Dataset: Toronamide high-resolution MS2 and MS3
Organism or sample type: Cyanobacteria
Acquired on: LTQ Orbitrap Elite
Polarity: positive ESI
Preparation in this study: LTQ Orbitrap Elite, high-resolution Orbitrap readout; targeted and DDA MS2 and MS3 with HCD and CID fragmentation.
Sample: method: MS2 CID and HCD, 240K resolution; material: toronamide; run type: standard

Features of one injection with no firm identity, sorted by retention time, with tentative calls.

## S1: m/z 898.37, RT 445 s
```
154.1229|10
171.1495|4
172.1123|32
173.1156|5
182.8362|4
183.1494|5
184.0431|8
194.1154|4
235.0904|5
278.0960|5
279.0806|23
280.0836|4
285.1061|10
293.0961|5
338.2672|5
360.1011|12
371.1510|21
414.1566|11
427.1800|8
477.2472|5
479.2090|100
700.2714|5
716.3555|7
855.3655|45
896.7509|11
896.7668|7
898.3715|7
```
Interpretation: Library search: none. No formula scored well.

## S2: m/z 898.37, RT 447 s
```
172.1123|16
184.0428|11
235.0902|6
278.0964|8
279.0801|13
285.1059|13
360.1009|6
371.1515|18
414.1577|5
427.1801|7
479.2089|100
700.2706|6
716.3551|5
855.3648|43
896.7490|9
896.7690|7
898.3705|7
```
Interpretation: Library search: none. No formula scored well.

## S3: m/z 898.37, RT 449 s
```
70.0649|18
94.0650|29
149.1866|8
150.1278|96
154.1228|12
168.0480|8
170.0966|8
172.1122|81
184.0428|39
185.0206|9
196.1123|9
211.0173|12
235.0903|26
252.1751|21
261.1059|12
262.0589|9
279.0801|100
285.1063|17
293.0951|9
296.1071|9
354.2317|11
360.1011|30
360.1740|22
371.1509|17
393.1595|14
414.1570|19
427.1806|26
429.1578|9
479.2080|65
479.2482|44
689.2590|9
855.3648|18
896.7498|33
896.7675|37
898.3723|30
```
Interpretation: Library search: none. No formula scored well.

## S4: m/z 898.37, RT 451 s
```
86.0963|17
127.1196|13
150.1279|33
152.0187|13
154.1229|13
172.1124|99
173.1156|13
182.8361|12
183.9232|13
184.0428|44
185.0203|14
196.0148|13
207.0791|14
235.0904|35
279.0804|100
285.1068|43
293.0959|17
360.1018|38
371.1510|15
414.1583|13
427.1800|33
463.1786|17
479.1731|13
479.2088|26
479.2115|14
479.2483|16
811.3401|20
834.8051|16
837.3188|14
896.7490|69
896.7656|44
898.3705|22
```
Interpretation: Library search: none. No formula scored well.

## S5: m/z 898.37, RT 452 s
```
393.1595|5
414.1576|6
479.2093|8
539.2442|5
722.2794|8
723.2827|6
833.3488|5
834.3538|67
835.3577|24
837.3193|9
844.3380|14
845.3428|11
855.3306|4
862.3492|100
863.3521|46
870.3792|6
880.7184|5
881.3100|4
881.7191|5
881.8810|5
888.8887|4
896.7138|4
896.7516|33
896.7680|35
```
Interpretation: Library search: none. No formula scored well.

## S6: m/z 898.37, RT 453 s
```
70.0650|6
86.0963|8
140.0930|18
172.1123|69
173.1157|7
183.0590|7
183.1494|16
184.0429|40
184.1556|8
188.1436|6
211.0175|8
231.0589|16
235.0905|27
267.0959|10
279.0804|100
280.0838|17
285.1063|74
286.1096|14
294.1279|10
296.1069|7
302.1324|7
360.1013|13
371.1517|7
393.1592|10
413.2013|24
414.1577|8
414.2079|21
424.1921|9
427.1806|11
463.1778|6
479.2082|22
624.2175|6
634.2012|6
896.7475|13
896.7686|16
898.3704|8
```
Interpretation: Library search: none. No formula scored well.

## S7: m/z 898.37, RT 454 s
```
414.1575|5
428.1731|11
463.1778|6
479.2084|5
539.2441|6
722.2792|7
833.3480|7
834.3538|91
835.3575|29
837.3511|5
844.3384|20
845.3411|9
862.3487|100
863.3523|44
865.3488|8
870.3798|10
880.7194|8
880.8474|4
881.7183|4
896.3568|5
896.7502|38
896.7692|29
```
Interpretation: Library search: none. No formula scored well.

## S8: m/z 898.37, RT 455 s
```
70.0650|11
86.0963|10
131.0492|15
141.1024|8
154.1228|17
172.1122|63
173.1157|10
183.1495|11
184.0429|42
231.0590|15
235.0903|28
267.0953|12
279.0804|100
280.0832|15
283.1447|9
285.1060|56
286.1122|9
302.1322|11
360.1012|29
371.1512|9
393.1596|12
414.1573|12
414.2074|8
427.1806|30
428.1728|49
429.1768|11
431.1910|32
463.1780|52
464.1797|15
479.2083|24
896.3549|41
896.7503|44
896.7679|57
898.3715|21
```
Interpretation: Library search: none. No formula scored well.

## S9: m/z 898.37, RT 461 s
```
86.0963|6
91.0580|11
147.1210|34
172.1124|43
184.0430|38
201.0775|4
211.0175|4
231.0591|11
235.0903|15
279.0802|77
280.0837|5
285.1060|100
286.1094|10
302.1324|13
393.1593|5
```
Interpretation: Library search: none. No formula scored well.

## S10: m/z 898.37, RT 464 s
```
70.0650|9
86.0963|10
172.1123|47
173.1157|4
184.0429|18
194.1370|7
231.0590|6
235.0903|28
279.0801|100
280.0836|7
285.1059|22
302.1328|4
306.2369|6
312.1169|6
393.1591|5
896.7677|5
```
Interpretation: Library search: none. No formula scored well.

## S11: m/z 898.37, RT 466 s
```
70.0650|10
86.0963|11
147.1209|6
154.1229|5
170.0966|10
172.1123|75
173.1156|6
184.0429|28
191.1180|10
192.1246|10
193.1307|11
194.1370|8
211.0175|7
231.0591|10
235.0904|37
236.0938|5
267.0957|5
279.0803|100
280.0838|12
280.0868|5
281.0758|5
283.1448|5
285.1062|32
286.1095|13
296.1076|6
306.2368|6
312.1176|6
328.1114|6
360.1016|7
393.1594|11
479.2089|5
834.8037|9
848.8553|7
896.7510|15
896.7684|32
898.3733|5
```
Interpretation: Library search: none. No formula scored well.

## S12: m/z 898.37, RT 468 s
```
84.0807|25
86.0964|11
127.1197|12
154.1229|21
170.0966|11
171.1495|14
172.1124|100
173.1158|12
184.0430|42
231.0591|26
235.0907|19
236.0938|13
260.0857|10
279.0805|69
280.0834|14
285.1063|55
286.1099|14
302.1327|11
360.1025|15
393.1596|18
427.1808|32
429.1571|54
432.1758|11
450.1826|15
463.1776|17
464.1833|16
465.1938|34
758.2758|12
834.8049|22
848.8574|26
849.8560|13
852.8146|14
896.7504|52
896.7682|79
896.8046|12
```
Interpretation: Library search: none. No formula scored well.

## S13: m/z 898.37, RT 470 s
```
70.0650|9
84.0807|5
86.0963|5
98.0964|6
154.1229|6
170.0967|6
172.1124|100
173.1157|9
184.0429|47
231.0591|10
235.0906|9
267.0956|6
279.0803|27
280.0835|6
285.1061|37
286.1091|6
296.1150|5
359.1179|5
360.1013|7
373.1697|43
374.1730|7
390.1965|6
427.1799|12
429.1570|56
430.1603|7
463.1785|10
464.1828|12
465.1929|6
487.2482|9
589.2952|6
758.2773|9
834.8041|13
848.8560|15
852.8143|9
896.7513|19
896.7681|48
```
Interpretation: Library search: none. No formula scored well.

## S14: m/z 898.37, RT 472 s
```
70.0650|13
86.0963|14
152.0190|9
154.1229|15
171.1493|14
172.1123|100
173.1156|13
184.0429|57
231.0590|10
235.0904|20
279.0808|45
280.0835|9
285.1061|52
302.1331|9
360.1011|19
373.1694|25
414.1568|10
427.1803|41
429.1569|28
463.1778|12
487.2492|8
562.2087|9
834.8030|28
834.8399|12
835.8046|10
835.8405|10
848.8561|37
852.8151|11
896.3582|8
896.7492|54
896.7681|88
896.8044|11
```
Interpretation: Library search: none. No formula scored well.

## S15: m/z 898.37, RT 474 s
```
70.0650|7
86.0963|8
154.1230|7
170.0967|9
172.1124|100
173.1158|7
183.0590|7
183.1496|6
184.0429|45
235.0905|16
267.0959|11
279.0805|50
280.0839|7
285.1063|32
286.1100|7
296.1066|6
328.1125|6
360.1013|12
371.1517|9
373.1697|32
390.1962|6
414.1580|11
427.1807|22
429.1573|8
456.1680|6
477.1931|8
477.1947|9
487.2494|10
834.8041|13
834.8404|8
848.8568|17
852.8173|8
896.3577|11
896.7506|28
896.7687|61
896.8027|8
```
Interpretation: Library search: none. No formula scored well.

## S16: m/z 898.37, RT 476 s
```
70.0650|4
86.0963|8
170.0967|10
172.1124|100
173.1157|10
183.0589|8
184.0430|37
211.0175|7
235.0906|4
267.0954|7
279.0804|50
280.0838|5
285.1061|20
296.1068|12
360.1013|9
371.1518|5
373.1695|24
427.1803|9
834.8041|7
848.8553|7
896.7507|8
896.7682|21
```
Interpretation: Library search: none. No formula scored well.
